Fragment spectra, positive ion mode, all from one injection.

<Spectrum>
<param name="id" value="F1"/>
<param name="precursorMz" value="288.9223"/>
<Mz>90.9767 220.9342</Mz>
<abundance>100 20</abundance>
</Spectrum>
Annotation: Likely inorganic or metal-containing ion. Estimated probability 0.65. Elutes at 6.3 min.

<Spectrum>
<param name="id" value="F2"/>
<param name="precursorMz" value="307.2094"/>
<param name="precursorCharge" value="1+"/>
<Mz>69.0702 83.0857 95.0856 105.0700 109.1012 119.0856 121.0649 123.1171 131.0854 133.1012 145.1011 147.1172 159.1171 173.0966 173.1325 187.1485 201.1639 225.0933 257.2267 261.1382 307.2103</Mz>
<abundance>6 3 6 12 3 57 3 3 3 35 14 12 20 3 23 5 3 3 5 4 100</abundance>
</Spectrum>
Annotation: Candidate ion formulas, none certain: C19H31OS+, score 0.87. Assuming C19H31OS+: main product ions: 257.2267 C19H29+, 201.1639 C15H21+, 187.1485 C14H19+, 173.1325 C13H17+, 173.0966 C12H13O+, 159.1171 C12H15+, 147.1172 C11H15+, 145.1011 C11H13+, 133.1012 C10H13+, 131.0854 C10H11+, 123.1171 C9H15+, 121.0649 C8H9O+, 119.0856 C9H11+, 109.1012 C8H13+, 105.0700 C8H9+, 95.0856 C7H11+, 83.0857 C6H11+, 69.0702 C5H9+. Elutes at 6.3 min.

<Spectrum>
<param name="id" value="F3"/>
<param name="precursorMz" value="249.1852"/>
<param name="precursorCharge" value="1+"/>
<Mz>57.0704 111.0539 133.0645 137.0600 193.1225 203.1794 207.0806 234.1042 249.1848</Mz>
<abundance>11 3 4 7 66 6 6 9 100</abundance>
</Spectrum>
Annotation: [M+H]+ of C16H24O2, probably 3',5'-Bis(tert-butyl)-4'-hydroxyacetophenone, CC(=O)c1cc(C(C)(C)C)c(O)c(C(C)(C)C)c1. Estimated probability 0.74. Elutes at 6.4 min.
Candidates for C16H24O2 [M+H]+, with the chance of each: 3',5'-Bis(tert-butyl)-4'-hydroxyacetophenone, CC(=O)c1cc(C(C)(C)C)c(O)c(C(C)(C)C)c1: 74%; 1-(3,5-ditert-butyl-2-hydroxyphenyl)ethanone, CC(=O)c1cc(C(C)(C)C)cc(C(C)(C)C)c1O: 3%; 7-tert-butyl-2,2,8-trimethyl-3,4-dihydrochromen-6-ol, Cc1c2c(cc(O)c1C(C)(C)C)CCC(C)(C)O2: 3%; not listed: 20%
Peak assignments: 249.1848 = precursor; 203.1794 = C15H23+; 193.1225 = C12H17O2+ from *c1cc(C(C)=O)cc(C(C)(C)C)c1O; 137.0600 = C8H9O2+; 133.0645 = C9H9O+; 57.0704 = C4H9+ from *C(C)(C)C

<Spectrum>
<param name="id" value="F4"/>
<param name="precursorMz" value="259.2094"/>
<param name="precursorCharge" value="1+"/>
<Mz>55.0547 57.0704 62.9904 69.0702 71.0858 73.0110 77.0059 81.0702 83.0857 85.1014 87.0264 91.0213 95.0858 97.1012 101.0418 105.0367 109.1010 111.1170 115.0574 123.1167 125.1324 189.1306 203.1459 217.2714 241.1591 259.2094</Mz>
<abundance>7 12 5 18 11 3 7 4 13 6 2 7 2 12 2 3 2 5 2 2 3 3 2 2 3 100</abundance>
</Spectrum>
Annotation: Tentative composition C15H31OS+. Estimated probability 0.59. Elutes at 6.6 min.
Candidates for C15H30OS [M+H]+, with the chance of each: 1-sulfinylpentadecane, CCCCCCCCCCCCCCC=S=O: 10%; not listed: 90%
Peak assignments: 259.2094 = precursor; 203.1459 = C11H23OS+; 189.1306 = C10H21OS+; 125.1324 = C9H17+; 123.1167 = C9H15+; 115.0574 = C6H11S+; 111.1170 = C8H15+; 109.1010 = C8H13+; 105.0367 = C4H9OS+; 101.0418 = C5H9S+; 97.1012 = C7H13+; 95.0858 = C7H11+; 91.0213 = C3H7OS+; 87.0264 = C4H7S+; 85.1014 = C6H13+; 83.0857 = C6H11+; 81.0702 = C6H9+; 77.0059 = C2H5OS+; 73.0110 = C3H5S+; 71.0858 = C5H11+; 69.0702 = C5H9+; 62.9904 = CH3OS+; 57.0704 = C4H9+; 55.0547 = C4H7+

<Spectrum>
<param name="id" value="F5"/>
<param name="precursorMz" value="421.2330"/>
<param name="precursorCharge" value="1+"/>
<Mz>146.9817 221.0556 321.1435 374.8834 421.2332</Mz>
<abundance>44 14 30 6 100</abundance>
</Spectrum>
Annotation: [M+Na]+ of C18H39O7P; best candidate, uncertain: Tri(butoxyethyl)phosphate, CCCCOCCOP(=O)(OCCOCCCC)OCCOCCCC. Likely class: Organic phosphoric acids and derivatives. Estimated probability 0.60. Elutes at 6.6 min.
Candidates for C18H39O7P [M+Na]+, with the chance of each: Tri(butoxyethyl)phosphate, CCCCOCCOP(=O)(OCCOCCCC)OCCOCCCC: 66%; not listed: 34%
Peak assignments: 421.2332 = precursor; 321.1435 = C12H27NaO6P+; 221.0556 = C6H15NaO5P+; 146.9817 = C2H5NaO4P+

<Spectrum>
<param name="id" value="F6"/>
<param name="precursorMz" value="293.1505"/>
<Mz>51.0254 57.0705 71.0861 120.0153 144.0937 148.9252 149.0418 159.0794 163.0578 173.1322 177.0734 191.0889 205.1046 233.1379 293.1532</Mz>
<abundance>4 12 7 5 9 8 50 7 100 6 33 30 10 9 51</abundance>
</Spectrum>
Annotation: Tentative composition C18H22NaO2+. This ion alone may not settle the call. Some main peaks are unassigned, so the spectrum may be mixed. Elutes at 6.6 min.

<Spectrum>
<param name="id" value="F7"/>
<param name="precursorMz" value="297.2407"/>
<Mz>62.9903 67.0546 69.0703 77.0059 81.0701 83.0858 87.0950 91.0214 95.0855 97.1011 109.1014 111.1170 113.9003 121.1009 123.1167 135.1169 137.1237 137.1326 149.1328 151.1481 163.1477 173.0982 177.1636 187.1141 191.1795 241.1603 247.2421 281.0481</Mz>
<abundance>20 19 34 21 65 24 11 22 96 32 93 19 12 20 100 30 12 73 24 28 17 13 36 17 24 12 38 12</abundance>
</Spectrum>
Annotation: Tentative composition C16H34NaO3+. Possibly formed in the source. Estimated probability 0.75. Elutes at 6.7 min.
Peak assignments: 191.1795 = C14H23+; 177.1636 = C13H21+; 163.1477 = C12H19+; 151.1481 = C11H19+; 149.1328 = C11H17+; 137.1326 = C10H17+; 135.1169 = C10H15+; 123.1167 = C9H15+; 121.1009 = C9H13+; 111.1170 = C8H15+; 109.1014 = C8H13+; 97.1011 = C7H13+; 95.0855 = C7H11+; 83.0858 = C6H11+; 81.0701 = C6H9+; 69.0703 = C5H9+; 67.0546 = C5H7+

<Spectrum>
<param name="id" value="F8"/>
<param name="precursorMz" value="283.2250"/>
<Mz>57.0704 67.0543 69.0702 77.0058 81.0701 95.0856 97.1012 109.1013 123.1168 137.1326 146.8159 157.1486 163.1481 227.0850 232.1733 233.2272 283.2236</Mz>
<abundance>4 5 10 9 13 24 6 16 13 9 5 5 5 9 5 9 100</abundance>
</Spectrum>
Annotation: Fragments with one fitting formula: 163.1481 C12H19+, 137.1326 C10H17+, 123.1168 C9H15+, 109.1013 C8H13+, 97.1012 C7H13+, 95.0856 C7H11+, 81.0701 C6H9+, 69.0702 C5H9+, 67.0543 C5H7+. Elutes at 6.7 min.

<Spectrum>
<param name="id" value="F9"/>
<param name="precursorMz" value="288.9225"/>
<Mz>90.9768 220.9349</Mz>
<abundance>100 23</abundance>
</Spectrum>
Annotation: Likely inorganic or metal-containing ion. A better scan would help confirm this. Estimated probability 0.66. Elutes at 6.8 min.

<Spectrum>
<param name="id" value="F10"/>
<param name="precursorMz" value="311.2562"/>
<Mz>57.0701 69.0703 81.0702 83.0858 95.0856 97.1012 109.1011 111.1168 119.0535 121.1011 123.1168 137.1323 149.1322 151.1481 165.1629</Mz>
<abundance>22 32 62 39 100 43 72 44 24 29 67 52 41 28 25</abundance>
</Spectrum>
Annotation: Tentative composition C17H36NaO3+. This ion alone may not settle the call. Estimated probability 0.54. Elutes at 7.0 min.
Peak assignments: 165.1629 = C12H21+; 151.1481 = C11H19+; 149.1322 = C11H17+; 137.1323 = C10H17+; 123.1168 = C9H15+; 121.1011 = C9H13+; 111.1168 = C8H15+; 109.1011 = C8H13+; 97.1012 = C7H13+; 95.0856 = C7H11+; 83.0858 = C6H11+; 81.0702 = C6H9+; 69.0703 = C5H9+; 57.0701 = C4H9+

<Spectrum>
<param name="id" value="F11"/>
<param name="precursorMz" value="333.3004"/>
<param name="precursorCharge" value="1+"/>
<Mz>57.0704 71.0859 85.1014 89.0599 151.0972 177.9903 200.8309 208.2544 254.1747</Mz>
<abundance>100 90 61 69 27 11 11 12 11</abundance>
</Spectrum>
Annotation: [M+H]+ of C19H40O4; a weak lead is 2-[2-(2-tridecoxyethoxy)ethoxy]ethanol, CCCCCCCCCCCCCOCCOCCOCCO or something close to it. Likely class: Organooxygen compounds. Estimated probability 0.62. Elutes at 7.0 min.
Candidates for C19H40O4 [M+H]+, with the chance of each: 2-[2-(2-tridecoxyethoxy)ethoxy]ethanol, CCCCCCCCCCCCCOCCOCCOCCO: 62%; 2-[2-[2-(11-methyldodecoxy)ethoxy]ethoxy]ethanol, CC(C)CCCCCCCCCCOCCOCCOCCO: 4%; not listed: 34%
Peak assignments: 151.0972 = C6H15O4+; 85.1014 = C6H13+; 71.0859 = C5H11+; 57.0704 = C4H9+

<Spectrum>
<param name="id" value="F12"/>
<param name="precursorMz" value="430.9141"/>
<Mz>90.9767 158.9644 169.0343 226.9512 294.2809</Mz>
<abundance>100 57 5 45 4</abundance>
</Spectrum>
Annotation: Likely salt cluster ion: C6H6O12Na7+. Estimated probability 0.84. Elutes at 7.2 min.

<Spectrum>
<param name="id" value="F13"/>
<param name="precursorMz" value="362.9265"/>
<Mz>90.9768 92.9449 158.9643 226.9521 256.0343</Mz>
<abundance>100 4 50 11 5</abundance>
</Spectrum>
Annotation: Likely salt cluster ion: C5H5O10Na6+. Estimated probability 0.94. Elutes at 7.2 min.

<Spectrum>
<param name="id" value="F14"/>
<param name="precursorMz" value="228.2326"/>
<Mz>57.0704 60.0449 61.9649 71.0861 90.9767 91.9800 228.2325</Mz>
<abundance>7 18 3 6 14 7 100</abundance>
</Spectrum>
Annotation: C14H30NO+; most likely C14H29NO as [M+H]+. No structure assigned. Estimated probability 0.78. Elutes at 7.2 min.
Candidates for C14H29NO [M+H]+, with the chance of each: N-dodecylacetamide, CCCCCCCCCCCCNC(C)=O: 27%; not listed: 73%
Peak assignments: 228.2325 = precursor; 71.0861 = C5H11+; 60.0449 = C2H6NO+; 57.0704 = C4H9+

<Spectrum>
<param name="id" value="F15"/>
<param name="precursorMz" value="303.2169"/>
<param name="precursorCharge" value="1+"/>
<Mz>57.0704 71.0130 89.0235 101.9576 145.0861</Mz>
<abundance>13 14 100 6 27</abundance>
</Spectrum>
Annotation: [M+H]+ of C16H30O5; best candidate, uncertain: dibutyl 2-butoxybutanedioate, CCCCOC(=O)CC(OCCCC)C(=O)OCCCC. Estimated probability 0.60. Elutes at 7.3 min.
Candidates for C16H30O5 [M+H]+, with the chance of each: dibutyl 2-butoxybutanedioate, CCCCOC(=O)CC(OCCCC)C(=O)OCCCC: 60%; bis(2-methylpropyl) 2-(2-methylpropoxy)butanedioate, CC(C)COC(=O)CC(OCC(C)C)C(=O)OCC(C)C: 9%; not listed: 31%
Peak assignments: 145.0861 = C7H13O3+; 89.0235 = C3H5O3+; 71.0130 = C3H3O2+; 57.0704 = C4H9+

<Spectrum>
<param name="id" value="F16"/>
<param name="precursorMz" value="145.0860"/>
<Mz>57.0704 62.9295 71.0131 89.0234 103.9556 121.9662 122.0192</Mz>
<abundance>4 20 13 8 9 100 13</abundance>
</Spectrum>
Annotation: Tentative composition C7H13O3+. Some main peaks are unassigned, so the spectrum may be mixed. Elutes at 7.3 min.

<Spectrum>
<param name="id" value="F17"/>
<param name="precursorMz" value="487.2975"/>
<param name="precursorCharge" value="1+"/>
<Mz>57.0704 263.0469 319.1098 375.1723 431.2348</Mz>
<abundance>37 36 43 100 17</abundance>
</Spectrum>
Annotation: [M+H]+ of C29H43O4P; best candidate, uncertain: CC(C)(C)c1cc2c(c(C(C)(C)C)c1)OP(=O)(O)Oc1c(cc(C(C)(C)C)cc1C(C)(C)C)C2. Likely class: Organic phosphoric acids and derivatives. Estimated probability 0.53. Elutes at 7.3 min.
Candidates for C29H43O4P [M+H]+, with the chance of each: CC(C)(C)c1cc2c(c(C(C)(C)C)c1)OP(=O)(O)Oc1c(cc(C(C)(C)C)cc1C(C)(C)C)C2: 53%; CC(C)(C)c1ccc2c(C(C)(C)C)c1Cc1c(C(C)(C)C)ccc(c1C(C)(C)C)OP(=O)(O)O2: 4%; COP1(=O)Oc2c(cc(C(C)(C)C)cc2C(C)(C)C)-c2cc(C(C)(C)C)cc(C(C)(C)C)c2O1: 4%; CC(C)(C)c1cc2c(c(C(C)(C)C)c1)Cc1c(cc(C(C)(C)C)cc1C(C)(C)C)OP(=O)(O)O2: 4%; not listed: 35%
Peak assignments: 431.2348 = C25H36O4P+; 375.1723 = C21H28O4P+; 319.1098 = C17H20O4P+; 263.0469 = C13H12O4P+; 57.0704 = C4H9+

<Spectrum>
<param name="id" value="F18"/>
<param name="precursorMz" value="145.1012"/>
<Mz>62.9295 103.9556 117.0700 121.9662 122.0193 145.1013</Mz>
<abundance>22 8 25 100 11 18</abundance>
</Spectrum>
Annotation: Composition C11H13+; not identified further. A better scan would help confirm this. Some main peaks are unassigned, so the spectrum may be mixed. Elutes at 7.4 min.

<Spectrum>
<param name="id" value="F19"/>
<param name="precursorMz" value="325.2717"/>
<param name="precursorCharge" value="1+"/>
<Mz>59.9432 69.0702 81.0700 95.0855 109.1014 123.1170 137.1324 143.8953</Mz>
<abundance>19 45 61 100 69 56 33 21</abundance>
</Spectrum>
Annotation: Candidate ion formulas, none certain: C18H38NaO3+, score 0.15. Fragments with one fitting formula: 137.1324 C10H17+, 123.1170 C9H15+, 109.1014 C8H13+, 95.0855 C7H11+, 81.0700 C6H9+, 69.0702 C5H9+. Elutes at 7.4 min.

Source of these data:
Source given for the study: environmental samples
MS platform: Q Exactive
Study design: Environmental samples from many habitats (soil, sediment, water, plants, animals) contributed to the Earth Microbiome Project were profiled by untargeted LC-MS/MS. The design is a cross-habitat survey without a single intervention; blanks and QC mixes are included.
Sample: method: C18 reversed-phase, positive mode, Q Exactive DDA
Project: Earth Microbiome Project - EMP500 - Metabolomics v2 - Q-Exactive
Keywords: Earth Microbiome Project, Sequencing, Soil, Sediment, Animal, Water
